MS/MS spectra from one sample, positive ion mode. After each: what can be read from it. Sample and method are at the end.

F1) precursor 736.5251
strong (>30%): 184.0732 [C5H15NO4P+] 339.2891 [C21H39O3+] 398.2434 [C21H37NO4P+] 595.5096 [C40H67O3+]
medium (5-30%): 185.0771 186.0789 361.2726 [C23H37O3+] 462.2999 [C23H45NO6P+] 731.6119
weak (<5%): 718.5242
Annotation: Tentative composition C42H75NO7P+. Class: Glycerophospholipids. Observed at 6.6 min.

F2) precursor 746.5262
strong (>30%): 339.2898 [C21H39O3+] 746.5281 [C40H77NO9P+ precursor]
medium (5-30%): 184.0736 [C5H15NO4P+] 310.2747 [C19H36NO2+] 362.2448 [C18H37NO4P+] 385.2747 [C25H37O3+] 605.4938
weak (<5%): 361.2753 408.2504 561.5195 687.4224 728.5219 [C40H75NO8P+ (loss of H2O)]
Annotation: C40H77NO9P+; most likely C40H76NO9P as [M+H]+. No structure assigned. A better scan would help confirm this. Observed at 6.1 min.

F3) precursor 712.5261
strong (>30%): 712.5248 [C40H75NO7P+ precursor]
medium (5-30%): 325.2703 337.2715 [C21H37O3+] 376.2615 388.2604 571.5073 [C38H67O3+]
weak (<5%): 339.2860 448.2847 [C22H43NO6P+] 694.5147 [C40H73NO6P+ (loss of H2O)]
Annotation: Ion formula C40H75NO7P+; adduct and structure open. Class: Glycerophospholipids. Observed at 6.6 min.

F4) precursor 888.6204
strong (>30%): 790.6553 [C48H88NO7+ (loss of H2O4S)] 808.6646 [C48H90NO8+ (loss of SO3)] 888.6195 [C48H90NO11S+ precursor]
medium (5-30%): 262.2536 [C18H32N+] 264.2686 [C18H34N+] 610.5910 628.6021
Annotation: Tentatively the lipid SHexCer 42:3;O2 (C48H89NO11S, [M+H]+). Observed at 6.4 min.

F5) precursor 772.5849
strong (>30%): 772.5844 [C43H83NO8P+ precursor]
medium (5-30%): 184.0728 [C5H15NO4P+] 313.2740 [C19H37O3+] 337.2736 [C21H37O3+] 575.5045 [C37H67O4+] 593.5142 [C37H69O5+] 754.6085
weak (<5%): 263.2408 311.2589 [C19H35O3+] 339.2898 [C21H39O3+] 574.5434 592.5560 770.1136
Annotation: Tentative composition C43H83NO8P+. A better scan would help confirm this. Observed at 6.8 min.

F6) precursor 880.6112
strong (>30%): 577.5179 [C37H69O4+] 620.6021 638.6075 [C40H80NO4+] 782.6472 [C46H88NO8+ (loss of H2O4S)] 800.6616 [C46H90NO9+ (loss of SO3)]
medium (5-30%): 602.5841 [C40H76NO2+] 603.5334 681.5733 695.4996 782.5690 796.5558 [C41H82NO11S+ (loss of C5H8O)] 820.5090 821.5211 844.5778 [C46H84O11S+•] 862.5619 862.5967 863.4285
weak (<5%): 264.2639
Annotation: Tentative composition C46H90NO12S+. A better scan would help confirm this. Observed at 6.5 min.

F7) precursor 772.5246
strong (>30%): 385.2735 772.5283 [C45H75NO7P+ precursor]
medium (5-30%): 339.2887 [C21H39O3+] 388.2607 631.5059
weak (<5%): 336.2894 [C21H38NO2+] 508.2808 [C27H43NO6P+] 754.5199 [C45H73NO6P+ (loss of H2O)]
Annotation: Likely the lipid PE O-40:9 (C45H74NO7P, [M+H]+). Observed at 6.3 min.

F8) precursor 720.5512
strong (>30%): 577.5177 [C37H69O4+]
medium (5-30%): 184.0723 [C5H15NO4P+] 703.5212
weak (<5%): 185.0755
Annotation: [M+NH4]+ of C39H75O8P; a weak lead is 1-palmitoyl-2-oleoyl-glycero-3-phosphoethanol, CCCCCCCCC=CCCCCCCCC(=O)OC(COC(=O)CCCCCCCCCCCCCCC)COP(=O)(O)OCC or something close to it. Class: Glycerophospholipids. Observed at 6.3 min.
Chance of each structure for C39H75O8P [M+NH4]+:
  1-palmitoyl-2-oleoyl-glycero-3-phosphoethanol, CCCCCCCCC=CCCCCCCCC(=O)OC(COC(=O)CCCCCCCCCCCCCCC)COP(=O)(O)OCC 0.57
  CCCCCCC=CCCCCCCCC(=O)OC(COC(=O)CCCCCCCCCCCCCCCCC)COP(=O)(O)OCC 0.07
  CCCCCCCC=CCCCCCCCC(=O)OC(COC(=O)CCCCCCCCCCCCCCCC)COP(=O)(O)OCC 0.06
  CCCCCCCCCC=CCCCCCCCC(=O)OC(COC(=O)CCCCCCCCCCCCCC)COP(=O)(O)OCC 0.04
  CCCCCCCCC=CCCCCCCCCCC(=O)OC(COC(=O)CCCCCCCCCCCCC)COP(=O)(O)OCC 0.04
  other 0.22

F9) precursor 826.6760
strong (>30%): 646.6099 [C42H80NO3+] 768.5842 808.6653 [C48H90NO8+ (loss of H2O)]
medium (5-30%): 184.0750 [C12H10NO+] 262.2531 [C18H32N+] 408.2772 602.5350 [C35H72NO6+] 628.6025 [C42H78NO2+] 641.5699 [C39H77O6+] 664.6252 [C42H82NO4+] 767.5600
weak (<5%): 641.6005 685.5872 766.5590
Annotation: Tentative composition C48H92NO9+. A better scan would help confirm this. Observed at 6.7 min.

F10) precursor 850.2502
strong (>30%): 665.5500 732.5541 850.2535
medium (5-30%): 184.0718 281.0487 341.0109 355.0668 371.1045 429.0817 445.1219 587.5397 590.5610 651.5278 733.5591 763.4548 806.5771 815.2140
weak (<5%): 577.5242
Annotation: Reads as siloxane background ion. A better scan would help confirm this. Observed at 6.2 min.

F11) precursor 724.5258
strong (>30%): 339.2876 [C21H39O3+] 724.5239 [C41H75NO7P+ precursor]
medium (5-30%): 335.2568 [C21H35O3+] 337.2717 [C21H37O3+] 386.2440 [C20H37NO4P+] 388.2603 [C20H39NO4P+] 583.5059 [C39H67O3+]
weak (<5%): 390.2742 [C20H41NO4P+] 460.2775 462.2964 [C23H45NO6P+] 706.5138 [C41H73NO6P+ (loss of H2O)]
Annotation: Tentatively the lipid PE O-36:5 (C41H74NO7P, [M+H]+). Observed at 6.5 min.

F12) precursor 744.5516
strong (>30%): 601.5179 [C39H69O4+] 744.5521 [C41H79NO8P+ precursor]
medium (5-30%): 184.0729 [C5H15NO4P+] 603.5300 [C39H71O4+] 727.5275 [C41H76O8P+ (loss of NH3)]
weak (<5%): 339.2875 [C21H39O3+]
Annotation: Tentative composition C41H79NO8P+. Class: Glycerophospholipids. Observed at 6.0 min.

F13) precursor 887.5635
strong (>30%): 627.5336 [C41H71O4+] 887.5643 [C47H84O13P+ precursor]
medium (5-30%): 341.3058 [C21H41O3+] 702.5571 789.6431
weak (<5%): 827.5037 [C44H76O12P+ (loss of C3H8O)]
Annotation: Tentatively the lipid PI 38:4 (C47H83O13P, [M+H]+). Observed at 5.9 min.

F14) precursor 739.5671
strong (>30%): 739.5709 [C40H81N2NaO6P+ precursor]
medium (5-30%): 556.5065 680.4963 [C37H72NNaO6P+ (loss of C3H9N)]
weak (<5%): 534.5321 624.5068
Annotation: C40H81N2NaO6P+; most likely C40H81N2O6P as [M+Na]+. No structure assigned. Class: Sphingolipids. Observed at 6.3 min.

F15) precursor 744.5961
strong (>30%): 546.5247 [C36H68NO2+] 564.5349 [C36H70NO3+] 726.5872 [C42H80NO8+ (loss of H2O)] 744.5914 [C42H82NO9+ precursor]
medium (5-30%): 264.2688 [C18H34N+] 534.5224 [C35H68NO2+] 548.5385 [C36H70NO2+] 582.5438 [C36H72NO4+] 603.5257
Annotation: Tentatively the lipid HexCer 36:1;O3 (C42H81NO9, [M+H]+). Observed at 6.7 min.

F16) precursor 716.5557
strong (>30%): 575.5021 [C37H67O4+] 716.5527 [C40H79NO7P+ precursor]
medium (5-30%): 184.0730 [C5H15NO4P+]
Annotation: C40H79NO7P+; most likely C40H78NO7P as [M+H]+. No structure assigned. Class: Glycerophospholipids. Observed at 6.6 min.

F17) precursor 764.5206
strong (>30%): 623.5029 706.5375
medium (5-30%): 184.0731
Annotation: Tentative composition C43H75NO8P+. Observed at 6.1 min.

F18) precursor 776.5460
strong (>30%): 591.5309 [C38H71O4+] 776.5438 [C41H79NO10P+ precursor]
medium (5-30%): 635.5350 [C36H76O6P+]
weak (<5%): 184.0719 [C5H15NO4P+] 603.5314 [C39H71O4+] 661.6100 718.5717
Annotation: Tentative composition C41H79NO10P+. Class: Glycerophospholipids. Observed at 6.5 min.

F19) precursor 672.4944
strong (>30%): 285.2404 [C17H33O3+] 672.4949 [C37H71NO7P+ precursor]
medium (5-30%): 311.2565 [C19H35O3+] 388.2602 [C20H39NO4P+] 531.4717
weak (<5%): 283.2276 [C17H31O3+] 362.2440 [C18H37NO4P+] 427.3146 509.4587 654.4769
Annotation: Tentatively the lipid PE O-32:3 (C37H70NO7P, [M+H]+). Observed at 6.1 min.

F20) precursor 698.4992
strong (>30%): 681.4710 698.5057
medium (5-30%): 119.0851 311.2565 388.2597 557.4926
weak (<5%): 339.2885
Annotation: Neutral losses: NH3 to 681.4710. Fragments with one fitting formula: 119.0851 C9H11+. Tentative formulas, best first: C42H68NO7+ (score 0.49, explains 90%). Observed at 6.2 min.

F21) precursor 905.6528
strong (>30%): 790.6547 [C45H92NO7S+] 808.6639 [C48H90NO8+ (loss of H3NO3S)] 888.6229 [C48H90NO11S+ (loss of NH3)]
medium (5-30%): 610.5941 628.6025 870.6039
weak (<5%): 628.5359 [C37H74NO4S+]
Annotation: Tentatively the lipid SHexCer 42:3;O2 (C48H89NO11S, [M+NH4]+). Observed at 6.4 min.

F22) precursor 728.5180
strong (>30%): 728.5195 [C38H76NNaO8P+ precursor]
medium (5-30%): 523.4718 545.4551 669.4462 [C35H67NaO8P+ (loss of C3H9N)]
weak (<5%): 146.9814 [C2H5NaO4P+] 726.2014
Annotation: C38H76NNaO8P+; most likely C38H76NO8P as [M+Na]+. No structure assigned. Class: Glycerophospholipids. Observed at 6.1 min.

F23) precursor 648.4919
strong (>30%): 285.2409 [C17H33O3+] 648.4944 [C35H71NO7P+ precursor]
medium (5-30%): 364.2613 [C18H39NO4P+] 408.2565 507.4812 630.6085
weak (<5%): 257.2067 392.2934 [C20H43NO4P+] 612.5981
Annotation: C35H71NO7P+; most likely C35H70NO7P as [M+H]+. No structure assigned. A better scan would help confirm this. Observed at 6.5 min.

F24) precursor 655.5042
strong (>30%): 525.4447 637.4987 [C37H69N2O4S+ (loss of H2O)] 655.5090 [C37H71N2O5S+ precursor]
medium (5-30%): 448.4191
Annotation: Tentative composition C37H71N2O5S+. Observed at 6.6 min.

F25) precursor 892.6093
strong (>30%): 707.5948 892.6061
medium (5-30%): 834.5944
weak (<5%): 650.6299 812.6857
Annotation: Ion formula C50H87NO10P+; adduct and structure open. Observed at 6.6 min.

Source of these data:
Organism: Mus musculus
Sample metadata: treatment: high-fat diet, diet reversed to control; material: sciatic nerve; strain: C57BL/6; time: 24 weeks of age
Study: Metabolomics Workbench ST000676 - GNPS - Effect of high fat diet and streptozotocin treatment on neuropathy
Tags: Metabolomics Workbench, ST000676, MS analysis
